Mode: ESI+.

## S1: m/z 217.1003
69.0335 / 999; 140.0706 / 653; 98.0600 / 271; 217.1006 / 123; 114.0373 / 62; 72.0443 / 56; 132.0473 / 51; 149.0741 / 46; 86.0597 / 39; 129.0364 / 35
C9H17N2O2S+; most likely C9H16N2O2S as [M+H]+. No structure assigned. Likely class: Carboxylic acids and derivatives. RT 4.5 min.
Peak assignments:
  69.0335 = C4H5O+
  72.0443 = C3H6NO+
  98.0600 = C5H8NO+
  114.0373 = C5H8NS+
  132.0473 = C5H10NOS+
  140.0706 = C7H10NO2+
  149.0741 = C5H13N2OS+
  217.1006 = C9H17N2O2S+ precursor

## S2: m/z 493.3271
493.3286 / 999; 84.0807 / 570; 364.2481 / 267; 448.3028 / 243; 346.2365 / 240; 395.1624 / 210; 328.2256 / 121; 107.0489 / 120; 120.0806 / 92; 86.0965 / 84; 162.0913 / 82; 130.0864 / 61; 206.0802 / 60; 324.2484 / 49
Ion formula probably C27H45N2O6+. RT 4.5 min.
Peak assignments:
  84.0807 = C5H10N+
  86.0965 = C5H12N+
  107.0489 = C7H7O+
  120.0806 = C8H10N+
  130.0864 = C6H12NO2+
  162.0913 = C10H12NO+
  206.0802 = C11H12NO3+
  346.2365 = C21H32NO3+
  364.2481 = C21H34NO4+
  493.3286 = C27H45N2O6+ precursor

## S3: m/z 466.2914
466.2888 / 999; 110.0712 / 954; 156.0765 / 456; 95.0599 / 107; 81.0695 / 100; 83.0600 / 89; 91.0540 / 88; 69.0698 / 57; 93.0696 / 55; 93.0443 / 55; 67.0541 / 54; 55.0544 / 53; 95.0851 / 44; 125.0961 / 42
Ion formula probably C24H40N3O6+. RT 4.5 min.
Peak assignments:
  55.0544 = C4H7+
  67.0541 = C5H7+
  69.0698 = C5H9+
  81.0695 = C6H9+
  83.0600 = C4H7N2+
  91.0540 = C7H7+
  93.0443 = C5H5N2+
  93.0696 = C7H9+
  95.0599 = C5H7N2+
  95.0851 = C7H11+
  110.0712 = C5H8N3+
  125.0961 = C8H13O+
  156.0765 = C6H10N3O2+
  466.2888 = C24H40N3O6+ precursor

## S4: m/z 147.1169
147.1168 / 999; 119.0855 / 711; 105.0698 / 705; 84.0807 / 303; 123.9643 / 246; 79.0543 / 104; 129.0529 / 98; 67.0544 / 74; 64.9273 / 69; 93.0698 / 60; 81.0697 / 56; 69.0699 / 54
Neutral losses: C2H4 to 119.0855, C3H6 to 105.0698, C5H8 to 79.0543. Fragments with one fitting formula: 119.0855 C9H11+, 105.0698 C8H9+, 93.0698 C7H9+, 81.0697 C6H9+, 79.0543 C6H7+, 69.0699 C5H9+, 67.0544 C5H7+. No confident formula. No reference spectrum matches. RT 4.5 min.

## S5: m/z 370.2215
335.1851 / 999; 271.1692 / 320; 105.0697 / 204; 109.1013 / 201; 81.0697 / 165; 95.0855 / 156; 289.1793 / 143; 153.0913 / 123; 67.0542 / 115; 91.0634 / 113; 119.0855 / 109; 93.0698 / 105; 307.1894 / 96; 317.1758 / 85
C19H32NO6+; most likely C19H28O6 as [M+NH4]+. No structure assigned. RT 4.6 min.
Peak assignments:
  67.0542 = C5H7+
  81.0697 = C6H9+
  93.0698 = C7H9+
  95.0855 = C7H11+
  105.0697 = C8H9+
  109.1013 = C8H13+
  119.0855 = C9H11+
  153.0913 = C9H13O2+
  271.1692 = C18H23O2+
  289.1793 = C18H25O3+
  307.1894 = C18H27O4+
  335.1851 = C19H27O5+

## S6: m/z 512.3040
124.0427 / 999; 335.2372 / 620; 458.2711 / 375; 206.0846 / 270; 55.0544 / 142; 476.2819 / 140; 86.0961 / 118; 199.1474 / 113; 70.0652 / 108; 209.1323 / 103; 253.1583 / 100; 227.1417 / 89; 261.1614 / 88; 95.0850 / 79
Ion formula probably C27H46NO6S+. RT 4.6 min.
Peak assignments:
  55.0544 = C4H7+
  70.0652 = C4H8N+
  86.0961 = C5H12N+
  95.0850 = C7H11+
  124.0427 = C3H10NO2S+
  199.1474 = C15H19+
  206.0846 = C8H16NO3S+
  209.1323 = C16H17+
  253.1583 = C18H21O+
  335.2372 = C24H31O+
  458.2711 = C27H40NO3S+
  476.2819 = C27H42NO4S+
Chance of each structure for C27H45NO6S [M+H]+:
  CC(CCC(=O)NCCS(C)(=O)=O)C1CCC2C3C(=O)CC4CC(O)CCC4(C)C3CC(O)C12C (in silico): 21%
  something else: 79%

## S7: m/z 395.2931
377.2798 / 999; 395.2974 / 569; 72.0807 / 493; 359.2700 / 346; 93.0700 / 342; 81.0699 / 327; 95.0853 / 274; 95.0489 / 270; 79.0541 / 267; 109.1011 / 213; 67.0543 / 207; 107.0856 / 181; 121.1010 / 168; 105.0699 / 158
Fragments with one fitting formula: 109.1011 C8H13+, 107.0856 C8H11+, 105.0699 C8H9+, 95.0853 C7H11+, 95.0489 C6H7O+, 93.0700 C7H9+, 81.0699 C6H9+, 79.0541 C6H7+, 72.0807 C4H10N+, 67.0543 C5H7+. No confident formula. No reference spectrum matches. RT 4.6 min.

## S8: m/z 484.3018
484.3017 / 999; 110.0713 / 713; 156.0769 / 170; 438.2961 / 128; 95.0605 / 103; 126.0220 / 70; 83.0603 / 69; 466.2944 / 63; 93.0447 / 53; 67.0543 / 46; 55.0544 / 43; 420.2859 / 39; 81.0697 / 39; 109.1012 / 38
C24H42N3O7+; most likely C24H41N3O7 as [M+H]+. No structure assigned. This scan alone may not settle the call. RT 4.6 min.
Peak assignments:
  55.0544 = C4H7+
  67.0543 = C5H7+
  81.0697 = C6H9+
  83.0603 = C4H7N2+
  93.0447 = C5H5N2+
  95.0605 = C5H7N2+
  109.1012 = C8H13+
  110.0713 = C5H8N3+
  156.0769 = C6H10N3O2+
  420.2859 = C23H38N3O4+
  438.2961 = C23H40N3O5+
  484.3017 = C24H42N3O7+ precursor

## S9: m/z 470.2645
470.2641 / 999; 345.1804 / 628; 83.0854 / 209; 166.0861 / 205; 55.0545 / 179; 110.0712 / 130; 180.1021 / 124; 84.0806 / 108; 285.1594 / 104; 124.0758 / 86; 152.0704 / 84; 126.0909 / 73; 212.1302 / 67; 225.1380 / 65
Formula candidates: C26H36N3O5+, score 0.52. If right, neutral C26H35N3O5, [M+H]+. If C26H36N3O5+: fragments: 345.1804 C19H25N2O4+, 285.1594 C17H21N2O2+, 225.1380 C15H17N2+, 180.1021 C10H14NO2+, 166.0861 C9H12NO2+, 152.0704 C8H10NO2+, 126.0909 C7H12NO+, 124.0758 C7H10NO+, 110.0712 C5H8N3+, 84.0806 C5H10N+, 83.0854 C6H11+, 55.0545 C4H7+. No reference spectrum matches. RT 4.6 min.

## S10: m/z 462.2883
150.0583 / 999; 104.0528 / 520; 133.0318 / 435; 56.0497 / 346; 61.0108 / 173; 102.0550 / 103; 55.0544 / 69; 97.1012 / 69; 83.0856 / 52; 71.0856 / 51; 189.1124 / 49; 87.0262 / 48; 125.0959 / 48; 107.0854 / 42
Ion formula probably C23H44NO6S+. RT 4.6 min.
Peak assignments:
  55.0544 = C4H7+
  56.0497 = C3H6N+
  61.0108 = C2H5S+
  71.0856 = C5H11+
  83.0856 = C6H11+
  87.0262 = C4H7S+
  97.1012 = C7H13+
  102.0550 = C4H8NO2+
  104.0528 = C4H10NS+
  107.0854 = C8H11+
  125.0959 = C8H13O+
  133.0318 = C5H9O2S+
  150.0583 = C5H12NO2S+
  189.1124 = C9H17O4+

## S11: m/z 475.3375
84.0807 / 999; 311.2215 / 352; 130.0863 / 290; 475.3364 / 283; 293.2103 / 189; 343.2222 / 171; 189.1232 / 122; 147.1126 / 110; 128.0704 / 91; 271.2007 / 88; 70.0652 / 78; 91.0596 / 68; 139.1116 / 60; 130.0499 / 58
Ion formula probably C24H47N2O7+. RT 4.6 min.
Peak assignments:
  70.0652 = C4H8N+
  84.0807 = C5H10N+
  128.0704 = C6H10NO2+
  130.0499 = C5H8NO3+
  130.0863 = C6H12NO2+
  139.1116 = C9H15O+
  147.1126 = C6H15N2O2+
  189.1232 = C8H17N2O3+
  271.2007 = C14H27N2O3+
  311.2215 = C18H31O4+
  343.2222 = C17H31N2O5+
  475.3364 = C24H47N2O7+ precursor

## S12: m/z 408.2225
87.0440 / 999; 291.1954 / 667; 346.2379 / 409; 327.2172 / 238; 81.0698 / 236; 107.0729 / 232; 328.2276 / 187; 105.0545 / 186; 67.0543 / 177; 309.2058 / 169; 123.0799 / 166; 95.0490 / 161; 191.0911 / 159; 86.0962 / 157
Fragments with one fitting formula: 105.0545 C4H9O3+, 95.0490 C6H7O+, 87.0440 C4H7O2+, 86.0962 C5H12N+, 81.0698 C6H9+, 67.0543 C5H7+. Possible markers: 86.0962 (leucine or isoleucine immonium). No confident formula. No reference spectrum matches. RT 4.6 min.

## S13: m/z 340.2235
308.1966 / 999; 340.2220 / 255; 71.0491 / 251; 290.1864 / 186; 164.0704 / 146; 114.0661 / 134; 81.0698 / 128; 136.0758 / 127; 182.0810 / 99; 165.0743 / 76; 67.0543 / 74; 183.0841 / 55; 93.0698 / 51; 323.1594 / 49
Neutral losses: CH4O to 308.1966. Fragments with one fitting formula: 136.0758 C8H10NO+, 114.0661 C4H8N3O+, 93.0698 C7H9+, 81.0698 C6H9+, 71.0491 C4H7O+, 67.0543 C5H7+. Formula candidates: C17H30N3O4+, score 0.13. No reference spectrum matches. RT 4.6 min.

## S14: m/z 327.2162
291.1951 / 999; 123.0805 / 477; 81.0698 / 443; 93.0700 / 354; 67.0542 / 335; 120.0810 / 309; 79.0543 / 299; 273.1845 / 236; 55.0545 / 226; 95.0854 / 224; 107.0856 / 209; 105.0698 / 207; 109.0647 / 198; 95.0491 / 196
Neutral losses: 2 H2O to 291.1951, 3 H2O to 273.1845. Fragments with one fitting formula: 123.0805 C8H11O+, 120.0810 C8H10N+, 109.0647 C7H9O+, 107.0856 C8H11+, 105.0698 C8H9+, 95.0854 C7H11+, 95.0491 C6H7O+, 93.0700 C7H9+, 81.0698 C6H9+, 79.0543 C6H7+, 67.0542 C5H7+, 55.0545 C4H7+. Possible markers: 120.0810 (phenylalanine immonium). No confident formula. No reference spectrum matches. RT 4.6 min.

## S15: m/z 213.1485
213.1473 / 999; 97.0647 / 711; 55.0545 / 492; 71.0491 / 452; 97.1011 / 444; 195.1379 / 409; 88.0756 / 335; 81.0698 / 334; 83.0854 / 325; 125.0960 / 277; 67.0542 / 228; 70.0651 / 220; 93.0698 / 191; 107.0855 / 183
Neutral losses: H2O to 195.1379. Fragments with one fitting formula: 125.0960 C8H13O+, 107.0855 C8H11+, 97.1011 C7H13+, 97.0647 C6H9O+, 93.0698 C7H9+, 83.0854 C6H11+, 81.0698 C6H9+, 71.0491 C4H7O+, 67.0542 C5H7+, 55.0545 C4H7+. No confident formula. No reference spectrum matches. RT 4.7 min.

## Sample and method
Species: Mus musculus
MS platform: Q Exactive
Preparation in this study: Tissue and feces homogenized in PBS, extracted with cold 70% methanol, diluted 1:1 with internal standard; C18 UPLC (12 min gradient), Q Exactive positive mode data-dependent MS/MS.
Genotype: Baat knockout
Extract: 70% methanol
Material: feces
Data set: BAAT knockout mouse metabolome
Tags: Mouse, bile acid, BAAT
Accession: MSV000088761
